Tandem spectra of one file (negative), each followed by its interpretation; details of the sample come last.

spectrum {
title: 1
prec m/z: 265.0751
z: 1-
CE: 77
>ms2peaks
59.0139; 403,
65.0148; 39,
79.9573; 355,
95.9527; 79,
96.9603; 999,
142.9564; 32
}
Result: Best ion formula, uncertain: C10H17O6S-. Estimated probability 0.72. RT = 1.4 min.
Peak assignments: 96.9603: HO4S- loss of C10H16O2; 59.0139: C2H3O2-

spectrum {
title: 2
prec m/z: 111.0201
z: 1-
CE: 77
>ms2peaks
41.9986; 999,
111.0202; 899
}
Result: Composition C4H3N2O2-; not identified further. A better scan would help confirm this. Estimated probability 0.98. RT = 1.4 min.
Peak assignments: 111.0202: C4H3N2O2- (precursor); 41.9986: CNO- loss of C3H3NO

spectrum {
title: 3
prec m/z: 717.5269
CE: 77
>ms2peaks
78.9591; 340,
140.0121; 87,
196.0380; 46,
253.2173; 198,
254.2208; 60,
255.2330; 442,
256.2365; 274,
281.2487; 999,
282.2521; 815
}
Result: Likely the lipid PE 34:1 (C39H76NO8P, [M-H]-). What was isolated is the M+1 isotope of that ion. Estimated probability 0.79. RT = 1.5 min

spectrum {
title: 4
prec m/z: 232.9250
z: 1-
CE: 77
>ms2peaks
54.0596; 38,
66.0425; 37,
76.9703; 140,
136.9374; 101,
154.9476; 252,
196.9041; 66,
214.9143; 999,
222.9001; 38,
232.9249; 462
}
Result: Reads as inorganic or metal-containing ion. Estimated probability 0.80. RT = 1.5 min

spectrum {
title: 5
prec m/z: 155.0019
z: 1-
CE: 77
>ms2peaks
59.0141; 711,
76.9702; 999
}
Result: Best ion formula, uncertain: C3H7O5S-. Estimated probability 0.72. RT = 1.5 min.
Peak assignments: 76.9702: CHO2S- loss of C2H6O3; 59.0141: C2H3O2- loss of CH4O3S
Structure candidates, most likely first: LLQ, O=S(=O)(O)CC(O)CO as [M-H]-, p=0.06; methyl hydroxymethanesulfinate, COS(=O)CO as [M+HCOO]-, p=0.04; 1,2,3-trihydroxypropane-1-sulfinic acid, O=S(O)C(O)C(O)CO as [M-H]-, p=0.04; something else, p=0.86

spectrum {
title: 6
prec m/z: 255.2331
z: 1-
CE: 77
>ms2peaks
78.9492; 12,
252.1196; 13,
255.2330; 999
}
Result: Composition C16H31O2-; not identified further. A better scan would help confirm this. RT = 1.5 min

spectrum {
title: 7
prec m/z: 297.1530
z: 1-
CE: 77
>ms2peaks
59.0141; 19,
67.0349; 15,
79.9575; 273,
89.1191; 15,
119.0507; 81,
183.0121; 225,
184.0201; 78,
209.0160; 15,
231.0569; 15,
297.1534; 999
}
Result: [M-H]- of C16H26O3S; a weak lead is 4-decan-3-ylbenzenesulfonic acid, CCCCCCCC(CC)c1ccc(S(=O)(=O)O)cc1 or something close to it. Estimated probability 0.51. RT = 1.5 min.
Peak assignments: 297.1534: C16H25O3S- (precursor); 184.0201: C8H8O3S-•; 183.0121: C8H7O3S- loss of C8H18; 119.0507: C8H7O- loss of C8H18O2S; 59.0141: C2H3O2-
Structure candidates for C16H26O3S [M-H]-, most likely first: 4-decan-3-ylbenzenesulfonic acid, CCCCCCCC(CC)c1ccc(S(=O)(=O)O)cc1, p=0.26; 4-decan-5-ylbenzenesulfonic acid, CCCCCC(CCCC)c1ccc(S(=O)(=O)O)cc1, p=0.13; C10-LAS, CCCCCCC(CCC)c1ccc(S(=O)(=O)O)cc1, p=0.10; 4-decan-2-ylbenzenesulfonic acid, CCCCCCCCC(C)c1ccc(S(=O)(=O)O)cc1, p=0.09; something else, p=0.42

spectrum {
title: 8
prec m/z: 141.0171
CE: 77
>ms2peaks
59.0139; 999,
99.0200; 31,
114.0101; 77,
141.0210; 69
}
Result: Best ion formula, uncertain: C4H6NaO4-. Another ion of the same compound would help confirm this. Estimated probability 0.80. RT = 1.5 min.
Peak assignments: 59.0139: C2H3O2- loss of C2H3NaO2

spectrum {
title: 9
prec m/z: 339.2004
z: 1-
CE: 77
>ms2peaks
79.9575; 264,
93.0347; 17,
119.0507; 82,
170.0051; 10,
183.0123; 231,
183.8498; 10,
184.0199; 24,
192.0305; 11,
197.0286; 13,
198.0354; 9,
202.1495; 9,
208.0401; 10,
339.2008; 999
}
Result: Likely calcium adduct ion: CaC13H35N2O3S-. Estimated probability 0.50. RT = 1.5 min

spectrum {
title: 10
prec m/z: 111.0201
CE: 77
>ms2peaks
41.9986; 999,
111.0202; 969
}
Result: Composition C4H3N2O2-; not identified further. A better scan would help confirm this. Estimated probability 0.98. RT = 1.5 min.
Peak assignments: 111.0202: C4H3N2O2- (precursor); 41.9986: CNO- loss of C3H3NO

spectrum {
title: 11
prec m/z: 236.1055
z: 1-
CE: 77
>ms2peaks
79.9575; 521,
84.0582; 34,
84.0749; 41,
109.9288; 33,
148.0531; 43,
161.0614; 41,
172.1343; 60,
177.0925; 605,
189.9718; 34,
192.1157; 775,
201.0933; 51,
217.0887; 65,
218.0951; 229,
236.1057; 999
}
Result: Losses from the precursor: H2O to 218.0951, CO2 to 192.1157. No confident formula. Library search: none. RT = 1.5 min

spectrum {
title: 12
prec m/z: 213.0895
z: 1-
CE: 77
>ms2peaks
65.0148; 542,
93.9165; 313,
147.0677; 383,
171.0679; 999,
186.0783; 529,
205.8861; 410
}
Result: Likely formula C10H10N6 ([M-H]-, ion C10H9N6-). Estimated probability 0.85. RT = 1.5 min.
Peak assignments: 186.0783: C9H8N5- loss of HCN; 171.0679: C9H7N4- loss of CH2N2; 147.0677: C7H7N4- loss of C3H2N2; 65.0148: C3HN2- loss of C7H8N4
Structure candidates for C10H10N6 [M-H]-, most likely first: Cc1ccc2nc(N)nc-2c2[nH]c(N)nc12, p=0.08; parazoanthoxanthin A, Cc1c2nc(N)nc-2ccc2[nH]c(N)nc12, p=0.07; something else, p=0.85

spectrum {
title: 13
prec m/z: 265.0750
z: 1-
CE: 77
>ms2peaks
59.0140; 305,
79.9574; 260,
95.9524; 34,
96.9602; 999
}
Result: Best ion formula, uncertain: C10H17O6S-. Estimated probability 0.72. RT = 1.5 min.
Peak assignments: 96.9602: HO4S- loss of C10H16O2; 59.0140: C2H3O2-

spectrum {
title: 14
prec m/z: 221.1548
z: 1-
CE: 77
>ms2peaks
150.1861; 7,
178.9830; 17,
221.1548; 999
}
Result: Composition C14H21O2-; not identified further. A better scan would help confirm this. RT = 1.5 min

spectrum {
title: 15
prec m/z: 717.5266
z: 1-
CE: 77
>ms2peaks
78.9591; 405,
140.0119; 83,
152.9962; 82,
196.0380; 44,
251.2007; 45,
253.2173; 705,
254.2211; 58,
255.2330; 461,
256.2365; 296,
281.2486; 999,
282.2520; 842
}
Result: Likely the lipid PE 34:1 (C39H76NO8P, [M-H]-). What was isolated is the M+1 isotope of that ion. Estimated probability 0.79. RT = 1.5 min

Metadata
Organism: Escherichia coli
Instrument: Thermo Orbitrap Exploris 240
Strain: clinical isolate
Material: bacterial cell pellet
Time: 4 h
Dose: 4x MIC
Dataset: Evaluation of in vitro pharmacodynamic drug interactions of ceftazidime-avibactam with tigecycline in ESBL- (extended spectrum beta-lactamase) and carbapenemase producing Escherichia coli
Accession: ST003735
